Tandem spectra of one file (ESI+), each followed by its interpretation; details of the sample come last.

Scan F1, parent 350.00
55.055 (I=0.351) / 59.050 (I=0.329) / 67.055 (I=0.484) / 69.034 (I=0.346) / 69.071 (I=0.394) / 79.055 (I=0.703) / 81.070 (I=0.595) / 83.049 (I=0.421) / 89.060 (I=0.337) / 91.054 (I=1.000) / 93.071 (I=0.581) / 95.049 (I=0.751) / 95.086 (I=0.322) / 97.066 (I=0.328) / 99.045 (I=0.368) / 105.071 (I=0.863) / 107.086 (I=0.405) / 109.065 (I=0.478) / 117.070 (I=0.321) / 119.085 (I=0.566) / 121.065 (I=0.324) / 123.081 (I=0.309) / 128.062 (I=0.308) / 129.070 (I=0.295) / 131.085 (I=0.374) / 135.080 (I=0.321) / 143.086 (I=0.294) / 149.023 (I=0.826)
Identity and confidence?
Small ions: 143.086 C11H11+, 119.085 C9H11+, 117.070 C9H9+, 109.065 C7H9O+, 95.049 C6H7O+, 91.054 C7H7+, 89.060 C4H9O2+, 83.049 C5H7O+, 81.070 C6H9+, 79.055 C6H7+. Commonly read as 91.054 (benzyl or tropylium), 89.060 (polyethylene glycol unit), though other structures fit. It comes off at 6.7 min.

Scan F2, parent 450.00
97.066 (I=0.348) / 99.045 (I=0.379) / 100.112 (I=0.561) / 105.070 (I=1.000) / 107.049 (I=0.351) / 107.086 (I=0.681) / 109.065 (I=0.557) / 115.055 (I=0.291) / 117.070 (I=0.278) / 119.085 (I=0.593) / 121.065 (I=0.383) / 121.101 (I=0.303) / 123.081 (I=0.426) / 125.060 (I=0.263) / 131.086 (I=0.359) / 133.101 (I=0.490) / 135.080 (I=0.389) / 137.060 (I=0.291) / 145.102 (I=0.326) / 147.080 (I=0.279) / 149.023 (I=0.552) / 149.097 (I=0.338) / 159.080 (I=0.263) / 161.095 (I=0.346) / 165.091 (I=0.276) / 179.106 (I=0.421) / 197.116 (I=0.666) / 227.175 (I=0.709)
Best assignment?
Small ions: 165.091 C10H13O2+, 137.060 C8H9O2+, 125.060 C7H9O2+, 119.085 C9H11+, 117.070 C9H9+, 109.065 C7H9O+, 107.086 C8H11+, 107.049 C7H7O+, 105.070 C8H9+, 100.112 C6H14N+, 99.045 C5H7O2+. It comes off at 6.7 min.

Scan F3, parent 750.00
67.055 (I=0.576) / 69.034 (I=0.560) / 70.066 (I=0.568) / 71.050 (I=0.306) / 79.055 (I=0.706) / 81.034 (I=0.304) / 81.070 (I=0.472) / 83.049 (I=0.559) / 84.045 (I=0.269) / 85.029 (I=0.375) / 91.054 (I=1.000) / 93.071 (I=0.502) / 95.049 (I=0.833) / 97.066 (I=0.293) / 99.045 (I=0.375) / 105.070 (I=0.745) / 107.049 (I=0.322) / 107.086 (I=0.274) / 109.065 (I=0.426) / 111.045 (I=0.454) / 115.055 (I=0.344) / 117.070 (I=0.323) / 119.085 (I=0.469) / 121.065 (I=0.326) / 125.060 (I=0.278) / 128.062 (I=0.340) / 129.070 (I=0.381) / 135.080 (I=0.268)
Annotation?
Small ions: 125.060 C7H9O2+, 119.085 C9H11+, 117.070 C9H9+, 109.065 C7H9O+, 107.086 C8H11+, 107.049 C7H7O+, 95.049 C6H7O+, 91.054 C7H7+, 85.029 C4H5O2+, 84.045 C4H6NO+, 83.049 C5H7O+, 81.070 C6H9+. Commonly read as 91.054 (benzyl or tropylium), 84.045 (glutamate or glutamine fragment), though other structures fit. It comes off at 6.7 min.

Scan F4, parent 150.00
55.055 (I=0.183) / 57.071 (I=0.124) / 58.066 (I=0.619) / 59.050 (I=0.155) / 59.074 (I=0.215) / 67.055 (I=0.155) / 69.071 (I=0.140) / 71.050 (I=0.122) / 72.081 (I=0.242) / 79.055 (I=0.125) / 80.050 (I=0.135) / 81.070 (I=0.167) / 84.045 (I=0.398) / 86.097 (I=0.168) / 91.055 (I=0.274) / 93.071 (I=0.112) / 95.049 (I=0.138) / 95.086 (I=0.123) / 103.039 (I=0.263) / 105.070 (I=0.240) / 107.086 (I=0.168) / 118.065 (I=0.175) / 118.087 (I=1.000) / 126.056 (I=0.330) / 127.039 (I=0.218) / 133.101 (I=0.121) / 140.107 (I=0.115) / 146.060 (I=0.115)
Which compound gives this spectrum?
Not annotated. It comes off at 6.7 min.

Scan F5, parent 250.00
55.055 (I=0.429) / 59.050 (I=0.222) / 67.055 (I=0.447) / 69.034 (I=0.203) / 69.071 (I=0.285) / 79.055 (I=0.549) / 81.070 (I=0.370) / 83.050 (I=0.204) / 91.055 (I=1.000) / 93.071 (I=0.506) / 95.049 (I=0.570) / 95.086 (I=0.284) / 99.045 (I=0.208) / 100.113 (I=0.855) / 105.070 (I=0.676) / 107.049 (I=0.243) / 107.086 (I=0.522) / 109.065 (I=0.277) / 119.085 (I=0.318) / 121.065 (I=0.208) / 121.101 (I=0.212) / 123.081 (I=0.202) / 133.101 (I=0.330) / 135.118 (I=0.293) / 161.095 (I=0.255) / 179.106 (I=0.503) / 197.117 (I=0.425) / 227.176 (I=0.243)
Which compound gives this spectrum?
Small ions: 95.049 C6H7O+. It comes off at 6.7 min.

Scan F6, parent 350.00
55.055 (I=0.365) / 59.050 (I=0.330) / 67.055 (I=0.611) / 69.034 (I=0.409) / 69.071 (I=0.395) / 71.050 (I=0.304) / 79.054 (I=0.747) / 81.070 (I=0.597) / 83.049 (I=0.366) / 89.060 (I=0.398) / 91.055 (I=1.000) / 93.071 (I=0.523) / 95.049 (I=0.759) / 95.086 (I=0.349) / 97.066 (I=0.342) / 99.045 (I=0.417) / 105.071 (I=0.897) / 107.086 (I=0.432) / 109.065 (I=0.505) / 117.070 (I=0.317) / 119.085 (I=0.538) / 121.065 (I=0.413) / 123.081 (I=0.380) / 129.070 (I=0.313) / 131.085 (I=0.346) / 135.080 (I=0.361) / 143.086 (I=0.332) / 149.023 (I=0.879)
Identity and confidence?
Small ions: 143.086 C11H11+, 119.085 C9H11+, 117.070 C9H9+, 109.065 C7H9O+, 107.086 C8H11+, 95.049 C6H7O+, 91.055 C7H7+, 89.060 C4H9O2+, 83.049 C5H7O+, 81.070 C6H9+, 79.054 C6H7+. Commonly read as 91.055 (benzyl or tropylium), 89.060 (polyethylene glycol unit), though other structures fit. It comes off at 6.7 min.

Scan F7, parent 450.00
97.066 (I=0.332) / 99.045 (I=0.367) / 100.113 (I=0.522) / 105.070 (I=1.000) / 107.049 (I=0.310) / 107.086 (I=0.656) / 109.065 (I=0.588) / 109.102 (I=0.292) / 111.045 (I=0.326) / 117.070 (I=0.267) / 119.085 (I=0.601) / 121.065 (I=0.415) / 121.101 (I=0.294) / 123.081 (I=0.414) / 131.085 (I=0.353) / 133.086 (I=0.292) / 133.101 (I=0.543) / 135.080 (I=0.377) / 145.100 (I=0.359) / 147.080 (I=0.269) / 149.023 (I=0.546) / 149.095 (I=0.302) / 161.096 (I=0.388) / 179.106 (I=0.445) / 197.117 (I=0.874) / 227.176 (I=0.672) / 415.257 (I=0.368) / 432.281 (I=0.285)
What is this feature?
Small ions: 119.085 C9H11+, 117.070 C9H9+, 109.102 C8H13+, 109.065 C7H9O+, 107.086 C8H11+, 107.049 C7H7O+, 100.113 C6H14N+. It comes off at 6.7 min.

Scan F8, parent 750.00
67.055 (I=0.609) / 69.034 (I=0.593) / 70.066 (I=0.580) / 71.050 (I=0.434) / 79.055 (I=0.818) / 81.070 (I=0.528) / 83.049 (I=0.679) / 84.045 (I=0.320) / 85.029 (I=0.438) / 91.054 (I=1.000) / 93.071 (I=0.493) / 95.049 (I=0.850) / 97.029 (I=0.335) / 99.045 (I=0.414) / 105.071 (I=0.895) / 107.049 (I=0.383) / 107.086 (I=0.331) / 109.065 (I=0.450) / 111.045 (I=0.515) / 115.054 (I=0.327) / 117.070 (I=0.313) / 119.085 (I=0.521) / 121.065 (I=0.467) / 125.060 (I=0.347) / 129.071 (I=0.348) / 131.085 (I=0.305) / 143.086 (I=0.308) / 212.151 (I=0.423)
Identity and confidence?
Small ions: 143.086 C11H11+, 125.060 C7H9O2+, 119.085 C9H11+, 117.070 C9H9+, 115.054 C9H7+, 109.065 C7H9O+, 107.049 C7H7O+, 97.029 C5H5O2+, 95.049 C6H7O+, 91.054 C7H7+, 85.029 C4H5O2+, 84.045 C4H6NO+, 83.049 C5H7O+, 81.070 C6H9+. Commonly read as 91.054 (benzyl or tropylium), 84.045 (glutamate or glutamine fragment), though other structures fit. It comes off at 6.7 min.

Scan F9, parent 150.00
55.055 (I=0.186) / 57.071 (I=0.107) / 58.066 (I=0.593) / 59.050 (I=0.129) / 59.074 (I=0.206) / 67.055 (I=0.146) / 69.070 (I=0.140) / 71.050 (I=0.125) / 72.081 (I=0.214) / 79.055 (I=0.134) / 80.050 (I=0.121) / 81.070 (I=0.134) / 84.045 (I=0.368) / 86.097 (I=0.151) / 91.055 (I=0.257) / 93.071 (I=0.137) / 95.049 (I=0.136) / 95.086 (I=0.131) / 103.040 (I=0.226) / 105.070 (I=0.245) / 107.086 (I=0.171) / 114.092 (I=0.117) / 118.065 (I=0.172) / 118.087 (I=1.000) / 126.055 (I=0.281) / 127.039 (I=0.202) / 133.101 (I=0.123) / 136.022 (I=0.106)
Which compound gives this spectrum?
Unassigned. It comes off at 6.7 min.

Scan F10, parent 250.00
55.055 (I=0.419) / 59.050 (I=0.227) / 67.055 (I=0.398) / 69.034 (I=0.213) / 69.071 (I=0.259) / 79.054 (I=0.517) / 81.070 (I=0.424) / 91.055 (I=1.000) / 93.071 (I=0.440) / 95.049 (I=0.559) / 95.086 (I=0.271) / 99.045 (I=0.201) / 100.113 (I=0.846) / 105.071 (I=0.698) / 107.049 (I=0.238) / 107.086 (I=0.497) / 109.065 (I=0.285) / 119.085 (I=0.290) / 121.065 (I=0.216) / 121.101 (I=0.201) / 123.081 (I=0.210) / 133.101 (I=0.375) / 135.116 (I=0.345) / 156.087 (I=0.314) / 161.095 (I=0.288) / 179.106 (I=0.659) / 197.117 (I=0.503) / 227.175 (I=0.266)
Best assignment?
Small ions: 95.049 C6H7O+. It comes off at 6.7 min.

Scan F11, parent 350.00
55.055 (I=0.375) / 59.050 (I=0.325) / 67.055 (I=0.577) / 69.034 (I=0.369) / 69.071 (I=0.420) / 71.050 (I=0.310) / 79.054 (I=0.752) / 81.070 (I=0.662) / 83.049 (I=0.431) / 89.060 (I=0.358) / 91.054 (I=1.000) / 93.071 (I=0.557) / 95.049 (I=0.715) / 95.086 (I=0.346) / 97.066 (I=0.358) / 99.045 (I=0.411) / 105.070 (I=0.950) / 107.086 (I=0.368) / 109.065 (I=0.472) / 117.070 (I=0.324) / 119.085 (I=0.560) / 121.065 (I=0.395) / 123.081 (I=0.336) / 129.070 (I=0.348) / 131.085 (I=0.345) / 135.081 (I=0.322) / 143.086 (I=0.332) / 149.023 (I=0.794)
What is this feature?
Small ions: 143.086 C11H11+, 119.085 C9H11+, 117.070 C9H9+, 109.065 C7H9O+, 107.086 C8H11+, 95.049 C6H7O+, 91.054 C7H7+, 89.060 C4H9O2+, 83.049 C5H7O+, 81.070 C6H9+, 79.054 C6H7+. Commonly read as 91.054 (benzyl or tropylium), 89.060 (polyethylene glycol unit), though other structures fit. It comes off at 6.7 min.

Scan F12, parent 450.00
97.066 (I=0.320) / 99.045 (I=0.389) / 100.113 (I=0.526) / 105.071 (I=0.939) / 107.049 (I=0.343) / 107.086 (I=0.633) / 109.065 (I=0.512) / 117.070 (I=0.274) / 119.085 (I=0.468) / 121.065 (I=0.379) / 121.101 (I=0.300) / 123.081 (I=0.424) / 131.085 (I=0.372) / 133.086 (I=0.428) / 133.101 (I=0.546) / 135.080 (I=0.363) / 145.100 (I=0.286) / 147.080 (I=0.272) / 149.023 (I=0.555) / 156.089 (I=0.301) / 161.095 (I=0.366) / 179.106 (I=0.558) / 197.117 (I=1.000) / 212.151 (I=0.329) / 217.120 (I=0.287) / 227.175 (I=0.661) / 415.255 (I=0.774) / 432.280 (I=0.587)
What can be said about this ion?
Small ions: 119.085 C9H11+, 117.070 C9H9+, 109.065 C7H9O+, 107.086 C8H11+, 107.049 C7H7O+, 100.113 C6H14N+. It comes off at 6.7 min.

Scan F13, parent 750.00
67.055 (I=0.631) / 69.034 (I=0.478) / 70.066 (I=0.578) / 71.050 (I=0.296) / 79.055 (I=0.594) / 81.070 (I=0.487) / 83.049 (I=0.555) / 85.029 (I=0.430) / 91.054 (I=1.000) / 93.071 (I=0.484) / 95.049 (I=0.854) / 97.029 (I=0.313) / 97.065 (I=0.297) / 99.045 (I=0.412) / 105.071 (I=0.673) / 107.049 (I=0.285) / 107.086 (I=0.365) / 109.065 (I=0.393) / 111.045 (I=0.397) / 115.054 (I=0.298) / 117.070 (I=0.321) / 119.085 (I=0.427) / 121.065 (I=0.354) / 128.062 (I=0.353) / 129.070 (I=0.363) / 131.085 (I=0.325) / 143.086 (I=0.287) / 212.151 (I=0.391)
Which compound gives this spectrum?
Small ions: 143.086 C11H11+, 119.085 C9H11+, 117.070 C9H9+, 115.054 C9H7+, 109.065 C7H9O+, 107.049 C7H7O+, 97.029 C5H5O2+, 95.049 C6H7O+, 91.054 C7H7+, 85.029 C4H5O2+, 83.049 C5H7O+, 81.070 C6H9+, 79.055 C6H7+. Commonly read as 91.054 (benzyl or tropylium), though other structures fit. It comes off at 6.7 min.

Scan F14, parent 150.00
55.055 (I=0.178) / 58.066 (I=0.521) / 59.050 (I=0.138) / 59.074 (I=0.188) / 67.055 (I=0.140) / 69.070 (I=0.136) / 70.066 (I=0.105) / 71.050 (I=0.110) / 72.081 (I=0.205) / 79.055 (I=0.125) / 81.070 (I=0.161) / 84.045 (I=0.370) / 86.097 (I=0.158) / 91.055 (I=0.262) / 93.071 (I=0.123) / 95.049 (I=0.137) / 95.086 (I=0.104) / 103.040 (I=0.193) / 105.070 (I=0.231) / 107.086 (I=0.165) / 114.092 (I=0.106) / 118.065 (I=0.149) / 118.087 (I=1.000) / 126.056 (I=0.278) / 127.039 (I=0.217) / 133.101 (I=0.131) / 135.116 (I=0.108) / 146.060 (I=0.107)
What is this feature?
Unknown. It comes off at 6.7 min.

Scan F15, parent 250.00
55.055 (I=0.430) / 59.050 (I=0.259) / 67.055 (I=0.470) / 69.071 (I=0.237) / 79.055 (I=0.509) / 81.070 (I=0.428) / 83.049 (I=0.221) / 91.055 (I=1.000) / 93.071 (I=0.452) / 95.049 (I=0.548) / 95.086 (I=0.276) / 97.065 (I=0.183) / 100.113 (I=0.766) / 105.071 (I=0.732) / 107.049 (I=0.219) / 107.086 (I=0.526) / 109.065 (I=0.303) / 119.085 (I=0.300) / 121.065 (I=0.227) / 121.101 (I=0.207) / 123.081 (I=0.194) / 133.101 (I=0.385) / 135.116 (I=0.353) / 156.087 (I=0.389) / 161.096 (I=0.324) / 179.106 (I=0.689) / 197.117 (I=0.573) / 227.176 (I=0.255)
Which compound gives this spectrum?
Small ions: 95.049 C6H7O+, 83.049 C5H7O+. It comes off at 6.7 min.

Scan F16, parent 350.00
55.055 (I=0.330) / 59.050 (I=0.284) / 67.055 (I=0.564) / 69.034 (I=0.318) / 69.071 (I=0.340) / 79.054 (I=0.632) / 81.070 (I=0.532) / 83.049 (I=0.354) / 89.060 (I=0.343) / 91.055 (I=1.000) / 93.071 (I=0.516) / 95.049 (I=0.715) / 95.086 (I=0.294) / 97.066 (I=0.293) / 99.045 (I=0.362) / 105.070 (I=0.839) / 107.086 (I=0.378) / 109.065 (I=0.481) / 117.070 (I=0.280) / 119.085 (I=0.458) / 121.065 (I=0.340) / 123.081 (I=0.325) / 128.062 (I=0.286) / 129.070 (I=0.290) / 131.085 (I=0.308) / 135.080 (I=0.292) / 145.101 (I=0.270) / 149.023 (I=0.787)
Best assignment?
Small ions: 119.085 C9H11+, 117.070 C9H9+, 109.065 C7H9O+, 95.049 C6H7O+, 91.055 C7H7+, 89.060 C4H9O2+, 83.049 C5H7O+, 81.070 C6H9+, 79.054 C6H7+. Commonly read as 91.055 (benzyl or tropylium), 89.060 (polyethylene glycol unit), though other structures fit. It comes off at 6.7 min.

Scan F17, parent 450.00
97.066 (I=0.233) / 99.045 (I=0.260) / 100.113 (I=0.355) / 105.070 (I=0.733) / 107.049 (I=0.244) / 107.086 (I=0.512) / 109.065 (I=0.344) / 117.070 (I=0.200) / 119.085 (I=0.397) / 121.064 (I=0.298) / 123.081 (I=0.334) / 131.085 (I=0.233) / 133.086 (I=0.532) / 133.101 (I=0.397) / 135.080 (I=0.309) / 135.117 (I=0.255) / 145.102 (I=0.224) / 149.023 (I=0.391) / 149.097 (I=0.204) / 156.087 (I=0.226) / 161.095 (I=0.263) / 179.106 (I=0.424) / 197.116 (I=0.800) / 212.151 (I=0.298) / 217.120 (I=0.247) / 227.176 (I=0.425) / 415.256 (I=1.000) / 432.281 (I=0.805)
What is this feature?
Small ions: 119.085 C9H11+, 117.070 C9H9+, 109.065 C7H9O+, 107.086 C8H11+, 107.049 C7H7O+, 100.113 C6H14N+. It comes off at 6.7 min.

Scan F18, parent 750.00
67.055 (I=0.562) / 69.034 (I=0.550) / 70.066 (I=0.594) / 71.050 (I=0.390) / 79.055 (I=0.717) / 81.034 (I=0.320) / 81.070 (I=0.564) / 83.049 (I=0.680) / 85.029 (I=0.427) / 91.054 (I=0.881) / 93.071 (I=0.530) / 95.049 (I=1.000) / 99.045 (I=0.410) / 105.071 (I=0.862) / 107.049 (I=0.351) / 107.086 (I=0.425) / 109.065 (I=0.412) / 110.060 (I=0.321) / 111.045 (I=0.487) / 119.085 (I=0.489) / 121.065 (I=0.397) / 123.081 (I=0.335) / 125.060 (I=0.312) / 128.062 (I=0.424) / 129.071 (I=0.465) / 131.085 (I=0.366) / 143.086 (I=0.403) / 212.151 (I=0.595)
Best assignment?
Small ions: 143.086 C11H11+, 125.060 C7H9O2+, 119.085 C9H11+, 110.060 C6H8NO+, 109.065 C7H9O+, 107.086 C8H11+, 107.049 C7H7O+, 95.049 C6H7O+, 91.054 C7H7+, 85.029 C4H5O2+, 83.049 C5H7O+. Commonly read as 91.054 (benzyl or tropylium), though other structures fit. It comes off at 6.7 min.

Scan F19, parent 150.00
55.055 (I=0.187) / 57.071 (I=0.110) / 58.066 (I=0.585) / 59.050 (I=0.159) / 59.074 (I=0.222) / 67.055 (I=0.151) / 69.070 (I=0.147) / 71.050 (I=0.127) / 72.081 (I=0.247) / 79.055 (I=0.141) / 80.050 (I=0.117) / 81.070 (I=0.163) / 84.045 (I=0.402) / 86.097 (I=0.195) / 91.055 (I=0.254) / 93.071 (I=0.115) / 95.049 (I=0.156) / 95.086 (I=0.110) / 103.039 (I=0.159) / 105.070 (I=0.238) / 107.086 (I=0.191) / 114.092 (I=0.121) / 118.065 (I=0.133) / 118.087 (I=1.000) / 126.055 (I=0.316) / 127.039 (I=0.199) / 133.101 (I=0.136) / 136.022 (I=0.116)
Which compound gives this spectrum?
Unassigned. It comes off at 6.7 min.

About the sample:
Source given for the study: Water
This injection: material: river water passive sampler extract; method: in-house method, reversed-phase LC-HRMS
